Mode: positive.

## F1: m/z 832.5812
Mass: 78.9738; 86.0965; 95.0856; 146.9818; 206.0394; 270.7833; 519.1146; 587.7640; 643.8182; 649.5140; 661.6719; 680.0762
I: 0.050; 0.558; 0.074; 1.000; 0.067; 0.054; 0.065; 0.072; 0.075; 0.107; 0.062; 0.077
assignment: -; C5H12N+; C7H11+; C2H5NaO4P+; -; -; -; -; -; -; -; -
Annotation?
Probably PC 38:4, C46H84NO8P, as [M+Na]+. Another ion of the same compound would help confirm this. Estimated probability 0.87. Elutes at 703 s.

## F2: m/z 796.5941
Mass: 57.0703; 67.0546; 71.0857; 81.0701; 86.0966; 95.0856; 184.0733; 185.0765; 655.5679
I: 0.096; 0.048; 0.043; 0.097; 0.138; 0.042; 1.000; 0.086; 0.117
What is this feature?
By mass alone: 86.0966 C5H12N+, 81.0701 C6H9+, 57.0703 C4H9+. No formula scored well. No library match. Elutes at 519 s.

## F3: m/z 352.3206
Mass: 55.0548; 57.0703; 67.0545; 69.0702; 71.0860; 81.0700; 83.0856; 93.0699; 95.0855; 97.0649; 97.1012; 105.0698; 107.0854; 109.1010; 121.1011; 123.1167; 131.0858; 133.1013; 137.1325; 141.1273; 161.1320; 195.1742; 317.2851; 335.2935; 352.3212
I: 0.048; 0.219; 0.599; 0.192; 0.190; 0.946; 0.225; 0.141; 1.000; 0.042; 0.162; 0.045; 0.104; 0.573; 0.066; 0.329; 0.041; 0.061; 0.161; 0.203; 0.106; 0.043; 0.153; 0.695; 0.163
assignment: C4H7+; C4H9+; C5H7+; C5H9+; C5H11+; C6H9+; C6H11+; C7H9+; C7H11+; C6H9O+; C7H13+; C8H9+; C8H11+; C8H13+; C9H13+; C9H15+; C10H11+; C10H13+; C10H17+; C9H17O+; C12H17+ loss of C10H25NO2; C13H23O+ loss of C9H19NO; -; C22H39O2+ loss of NH3; C22H42NO2+ precursor
Best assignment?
Tentatively the lipid FA 22:3 (C22H38O2, [M+NH4]+). Estimated probability 0.51. Elutes at 449 s.

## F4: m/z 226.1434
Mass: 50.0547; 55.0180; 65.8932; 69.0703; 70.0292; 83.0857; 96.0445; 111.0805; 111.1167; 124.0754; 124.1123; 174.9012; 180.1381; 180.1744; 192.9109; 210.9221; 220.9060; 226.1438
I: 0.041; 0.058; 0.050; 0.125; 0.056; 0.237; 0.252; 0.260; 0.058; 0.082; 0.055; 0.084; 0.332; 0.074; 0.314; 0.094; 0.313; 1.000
assignment: -; C3H3O+ loss of C9H17NO2; -; C5H9+ loss of C7H11NO3; C3H4NO+ loss of C9H16O2; C6H11+ loss of C6H9NO3; C5H6NO+ loss of C7H14O2; C7H11O+ loss of C5H9NO2; C8H15+ loss of C4H5NO3; C7H10NO+ loss of C5H10O2; C8H14N+ loss of C4H6O3; -; C11H18NO+ loss of CH2O2; -; -; -; -; C12H20NO3+ precursor
Annotation?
Ion formula probably C12H20NO3+. This spectrum alone may not be enough to confirm it. Estimated probability 0.68. Elutes at 263 s.

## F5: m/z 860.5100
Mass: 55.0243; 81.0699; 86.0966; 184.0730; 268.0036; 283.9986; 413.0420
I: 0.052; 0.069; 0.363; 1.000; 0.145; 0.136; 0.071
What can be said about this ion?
By mass alone: 86.0966 C5H12N+, 81.0699 C6H9+. No formula scored well. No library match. Elutes at 535 s.

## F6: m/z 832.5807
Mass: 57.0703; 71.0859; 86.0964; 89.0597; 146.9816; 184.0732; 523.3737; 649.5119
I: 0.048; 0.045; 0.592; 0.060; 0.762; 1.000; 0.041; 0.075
assignment: C4H9+; C5H11+; C5H12N+; -; C2H5NaO4P+; -; -; -
What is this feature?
Ion formula probably C46H84NNaO8P+. Likely class: Glycerophospholipids. Estimated probability 0.81. Elutes at 502 s.

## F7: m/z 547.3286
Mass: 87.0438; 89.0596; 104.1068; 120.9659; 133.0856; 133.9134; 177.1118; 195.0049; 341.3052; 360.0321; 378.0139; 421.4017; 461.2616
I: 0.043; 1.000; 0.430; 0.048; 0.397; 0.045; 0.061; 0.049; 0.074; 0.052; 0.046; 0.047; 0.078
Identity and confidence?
By mass alone: 133.0856 C6H13O3+, 104.1068 C5H14NO+, 89.0596 C4H9O2+. Commonly read as 133.0856 (polyethylene glycol unit), 104.1068 (choline), 89.0596 (polyethylene glycol unit), though other structures fit. No formula scored well. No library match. Elutes at 433 s.

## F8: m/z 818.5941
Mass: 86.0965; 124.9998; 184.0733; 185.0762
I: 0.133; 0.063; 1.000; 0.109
assignment: C5H12N+; C2H6O4P+; C5H15NO4P+; -
Identity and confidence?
Probably PC 36:2;O2, C44H84NO10P, as [M+H]+. Estimated probability 0.82. Elutes at 516 s.

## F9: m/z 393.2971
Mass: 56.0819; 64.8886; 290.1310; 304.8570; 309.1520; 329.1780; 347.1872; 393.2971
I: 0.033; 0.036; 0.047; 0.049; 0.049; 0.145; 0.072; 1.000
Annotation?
Ion formula C22H42NaO4+; adduct and structure open. Another ion of the same compound would help confirm this. Elutes at 541 s.

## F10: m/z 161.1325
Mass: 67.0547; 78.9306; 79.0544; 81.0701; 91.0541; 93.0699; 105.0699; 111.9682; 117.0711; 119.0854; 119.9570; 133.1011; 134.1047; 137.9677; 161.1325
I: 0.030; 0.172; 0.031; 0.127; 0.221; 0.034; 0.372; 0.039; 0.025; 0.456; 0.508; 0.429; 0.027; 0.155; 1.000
assignment: C5H7+ loss of C7H10; -; C6H7+ loss of C6H10; C6H9+ loss of C6H8; C7H7+ loss of C5H10; C7H9+ loss of C5H8; C8H9+ loss of C4H8; -; -; C9H11+ loss of C3H6; -; C10H13+ loss of C2H4; -; -; C12H17+ precursor
What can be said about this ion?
Ion formula C12H17+; adduct and structure open. Estimated probability 1.00. Elutes at 472 s.
Chance of each structure for C12H18O [M+H-H2O]+: 0.13 CC1(C)C2CC=C(C3(O)CC3)C1C2; 0.08 2-ethenyl-6-ethylidenebicyclo[2.2.2]octan-2-ol, C=CC1(O)CC2CCC1C(=CC)C2; 0.79 something else

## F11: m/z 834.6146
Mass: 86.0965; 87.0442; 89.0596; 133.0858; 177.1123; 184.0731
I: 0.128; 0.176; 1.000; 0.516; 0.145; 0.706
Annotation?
By mass alone: 133.0858 C6H13O3+, 89.0596 C4H9O2+, 87.0442 C4H7O2+, 86.0965 C5H12N+. Commonly read as 133.0858 (polyethylene glycol unit), 89.0596 (polyethylene glycol unit), though other structures fit. No formula scored well. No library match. Elutes at 429 s.

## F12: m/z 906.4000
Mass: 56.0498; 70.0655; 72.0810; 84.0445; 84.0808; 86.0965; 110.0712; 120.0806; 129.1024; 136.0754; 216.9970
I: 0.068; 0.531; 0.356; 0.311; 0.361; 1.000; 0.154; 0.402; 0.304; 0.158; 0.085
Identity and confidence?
By mass alone: 136.0754 C8H10NO+, 129.1024 C6H13N2O+, 120.0806 C8H10N+, 110.0712 C5H8N3+, 86.0965 C5H12N+, 84.0808 C5H10N+, 84.0445 C4H6NO+, 72.0810 C4H10N+, 70.0655 C4H8N+, 56.0498 C3H6N+. Commonly read as 136.0754 (tyrosine immonium), 120.0806 (phenylalanine immonium), 110.0712 (histidine immonium), though other structures fit. No formula scored well. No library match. Elutes at 303 s.

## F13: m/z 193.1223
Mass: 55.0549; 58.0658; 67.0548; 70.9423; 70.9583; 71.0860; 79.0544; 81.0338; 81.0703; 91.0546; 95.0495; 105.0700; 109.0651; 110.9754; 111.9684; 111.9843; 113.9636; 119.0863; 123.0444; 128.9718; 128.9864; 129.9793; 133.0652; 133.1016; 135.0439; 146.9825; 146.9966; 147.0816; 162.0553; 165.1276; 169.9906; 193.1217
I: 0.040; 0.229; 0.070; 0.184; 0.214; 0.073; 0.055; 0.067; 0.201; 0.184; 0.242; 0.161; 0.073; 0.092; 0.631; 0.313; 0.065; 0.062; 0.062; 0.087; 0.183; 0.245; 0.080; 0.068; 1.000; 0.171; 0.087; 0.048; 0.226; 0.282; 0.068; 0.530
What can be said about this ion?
Ion formula C12H17O2+; adduct and structure open. Elutes at 255 s.

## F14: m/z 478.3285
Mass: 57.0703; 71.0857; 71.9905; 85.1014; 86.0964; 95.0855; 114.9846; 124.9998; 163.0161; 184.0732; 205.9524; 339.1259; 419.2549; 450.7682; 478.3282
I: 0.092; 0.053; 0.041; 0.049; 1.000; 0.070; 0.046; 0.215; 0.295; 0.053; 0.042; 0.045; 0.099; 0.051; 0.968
assignment: C4H9+; C5H11+; -; C6H13+; C5H12N+; C7H11+; -; C2H6O4P+; C5H8O4P+; C5H15NO4P+; -; -; C21H40O6P+ loss of C3H9N; -; C24H49NO6P+ precursor
Annotation?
Tentatively the lipid LPC 16:0 (C24H50NO7P, [M+H-H2O]+). Estimated probability 0.68. Elutes at 535 s.

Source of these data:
Sample origin: Mus musculus
Acquired on: Q Exactive
Sex: female
Extract: methanol-water (1:1)
Material: ovary
Method: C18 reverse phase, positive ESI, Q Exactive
Title: ABX 3D Mouse Plates 17-21
